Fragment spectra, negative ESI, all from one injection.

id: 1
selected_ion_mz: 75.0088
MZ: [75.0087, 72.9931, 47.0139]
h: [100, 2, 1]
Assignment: The ion is C2H3O3-. May be an in-source fragment. RT 110 s. CE 30.

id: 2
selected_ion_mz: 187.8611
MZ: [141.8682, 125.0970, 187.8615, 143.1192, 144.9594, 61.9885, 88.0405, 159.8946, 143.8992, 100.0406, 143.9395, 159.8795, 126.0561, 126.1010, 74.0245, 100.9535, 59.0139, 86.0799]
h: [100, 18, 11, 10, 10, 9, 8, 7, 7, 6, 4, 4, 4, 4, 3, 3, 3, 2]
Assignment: Likely inorganic or metal-containing ion. The spectrum may be mixed. RT 111 s. CE 30.

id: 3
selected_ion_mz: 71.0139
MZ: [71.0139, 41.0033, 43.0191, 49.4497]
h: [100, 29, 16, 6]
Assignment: C3H3O2-; most likely C3H4O2 as [M-H]-. No structure assigned. RT 111 s. CE 30.
Assigned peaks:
m/z 71.0139 precursor
m/z 43.0191 C2H3O- loss of CO
m/z 41.0033 C2HO- loss of CH2O
Chance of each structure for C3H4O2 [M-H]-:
Acrylic acid, C=CC(=O)O (36%)
none of these (64%)

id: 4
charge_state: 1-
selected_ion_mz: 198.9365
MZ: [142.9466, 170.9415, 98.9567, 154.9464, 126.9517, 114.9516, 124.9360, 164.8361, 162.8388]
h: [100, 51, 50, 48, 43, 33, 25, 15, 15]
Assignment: Likely inorganic or metal-containing ion. RT 112 s. CE 30.

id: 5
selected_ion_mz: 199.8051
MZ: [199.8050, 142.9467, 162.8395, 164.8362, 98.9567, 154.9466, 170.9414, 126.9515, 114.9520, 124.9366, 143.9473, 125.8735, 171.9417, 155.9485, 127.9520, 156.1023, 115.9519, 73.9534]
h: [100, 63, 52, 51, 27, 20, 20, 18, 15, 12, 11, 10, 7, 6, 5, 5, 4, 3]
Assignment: Likely inorganic or metal-containing ion. RT 112 s. CE 30.

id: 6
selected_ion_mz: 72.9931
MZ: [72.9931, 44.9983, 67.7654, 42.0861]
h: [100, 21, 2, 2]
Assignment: [M-H]- of C2H2O3; best candidate, uncertain: glyoxylate, O=CC(=O)O. A better scan would help confirm this. RT 112 s. CE 30.
Assigned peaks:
m/z 72.9931 precursor
m/z 44.9983 CHO2- loss of CO
Chance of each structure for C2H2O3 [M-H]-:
glyoxylate, O=CC(=O)O (51%)
2,4-dioxabicyclo[1.1.0]butan-1-ol, OC12OC1O2 (7%)
3-hydroxyoxiran-2-one, O=C1OC1O (4%)
dioxet-3-ol, Oc1coo1 (4%)
none of these (34%)

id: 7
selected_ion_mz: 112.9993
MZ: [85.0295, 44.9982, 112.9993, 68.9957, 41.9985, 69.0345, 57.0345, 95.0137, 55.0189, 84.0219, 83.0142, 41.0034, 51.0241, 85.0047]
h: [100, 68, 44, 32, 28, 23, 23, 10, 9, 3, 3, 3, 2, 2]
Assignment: C3HN2O3-; most likely C3H2N2O3 as [M-H]-. No structure assigned. The spectrum may be mixed. RT 113 s. CE 30.

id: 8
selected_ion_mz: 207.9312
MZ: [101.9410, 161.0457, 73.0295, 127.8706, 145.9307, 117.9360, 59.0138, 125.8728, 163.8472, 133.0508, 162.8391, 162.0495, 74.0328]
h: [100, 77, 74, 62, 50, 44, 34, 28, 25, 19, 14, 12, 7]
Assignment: Likely inorganic or metal-containing ion. RT 113 s. CE 30.

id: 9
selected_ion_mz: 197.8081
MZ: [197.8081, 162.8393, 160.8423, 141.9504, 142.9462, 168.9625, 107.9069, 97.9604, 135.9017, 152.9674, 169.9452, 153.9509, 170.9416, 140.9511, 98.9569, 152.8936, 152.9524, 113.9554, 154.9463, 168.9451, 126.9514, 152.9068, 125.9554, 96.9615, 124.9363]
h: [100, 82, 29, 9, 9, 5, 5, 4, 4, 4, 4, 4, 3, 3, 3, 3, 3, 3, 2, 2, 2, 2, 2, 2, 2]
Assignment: Likely inorganic or metal-containing ion. RT 114 s. CE 30.

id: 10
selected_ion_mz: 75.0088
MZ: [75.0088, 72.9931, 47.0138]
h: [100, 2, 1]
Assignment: The ion is C2H3O3-. May be an in-source fragment. RT 114 s. CE 30.

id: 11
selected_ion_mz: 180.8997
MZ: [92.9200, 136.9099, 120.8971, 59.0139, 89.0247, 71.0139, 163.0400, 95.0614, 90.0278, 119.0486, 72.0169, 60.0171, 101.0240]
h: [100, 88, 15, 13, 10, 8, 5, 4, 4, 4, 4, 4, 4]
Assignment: Likely inorganic or metal-containing ion. RT 116 s. CE 30.

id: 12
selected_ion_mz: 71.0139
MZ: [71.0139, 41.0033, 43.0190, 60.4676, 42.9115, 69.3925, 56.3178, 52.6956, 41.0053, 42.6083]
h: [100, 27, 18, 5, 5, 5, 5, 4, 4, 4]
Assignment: C3H3O2-; most likely C3H4O2 as [M-H]-. No structure assigned. RT 116 s. CE 30.
Assigned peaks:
m/z 71.0139 precursor
m/z 43.0190 C2H3O- loss of CO
m/z 41.0033 C2HO- loss of CH2O
Chance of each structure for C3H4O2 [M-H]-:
Acrylic acid, C=CC(=O)O (8%)
2H-oxet-3-ol, OC1=COC1 (5%)
2-Hydroxyprop-2-enal, C=C(O)C=O (3%)
none of these (84%)

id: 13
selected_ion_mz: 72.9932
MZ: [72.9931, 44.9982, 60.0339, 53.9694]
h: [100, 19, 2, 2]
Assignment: C2HO3-; most likely C2H2O3 as [M-H]-. No structure assigned. RT 117 s. CE 30.
Assigned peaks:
m/z 72.9931 precursor
m/z 44.9982 CHO2- loss of CO
Chance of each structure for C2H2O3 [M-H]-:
glyoxylate, O=CC(=O)O (34%)
2,4-dioxabicyclo[1.1.0]butan-1-ol, OC12OC1O2 (7%)
3-hydroxyoxiran-2-one, O=C1OC1O (4%)
dioxet-3-ol, Oc1coo1 (4%)
none of these (51%)

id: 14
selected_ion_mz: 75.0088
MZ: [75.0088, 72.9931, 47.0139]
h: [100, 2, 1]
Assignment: The ion is C2H3O3-. May be an in-source fragment. RT 119 s. CE 30.

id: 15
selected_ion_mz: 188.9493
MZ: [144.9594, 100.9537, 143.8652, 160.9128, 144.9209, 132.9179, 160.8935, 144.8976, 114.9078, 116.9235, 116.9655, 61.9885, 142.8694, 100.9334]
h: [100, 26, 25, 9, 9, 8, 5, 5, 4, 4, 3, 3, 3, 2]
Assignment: Likely inorganic or metal-containing ion. The spectrum may be mixed. RT 119 s. CE 30.

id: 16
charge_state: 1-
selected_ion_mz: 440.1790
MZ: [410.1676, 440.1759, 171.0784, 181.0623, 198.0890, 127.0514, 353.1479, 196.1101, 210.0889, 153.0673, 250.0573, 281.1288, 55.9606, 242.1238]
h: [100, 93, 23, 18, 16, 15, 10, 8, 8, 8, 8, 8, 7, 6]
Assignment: Losses from the precursor: CH2O to 410.1676. Small ions: 153.0673 C7H9N2O2-, 127.0514 C5H7N2O2-. Candidate ion formulas, none certain: C18H26N5O8- (85% of fragment height). RT 119 s. CE 30.

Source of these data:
Organism or sample type: Lacticaseibacillus casei
Instrument: Thermo Orbitrap Exploris 120
Study design: Evolved and wild-type Lacticaseibacillus casei were exposed to hydrogen peroxide oxidative stress for 2 hours. Untargeted metabolomics compared the metabolic pathways of the two strains in positive and negative ion modes.
Run details: genotype: wild type; time: 2 hours; medium: MRS; material: bacterial cells; treatment: hydrogen peroxide oxidative stress; dose: 1.5 mM; method: negative ion mode, reversed phase
Project: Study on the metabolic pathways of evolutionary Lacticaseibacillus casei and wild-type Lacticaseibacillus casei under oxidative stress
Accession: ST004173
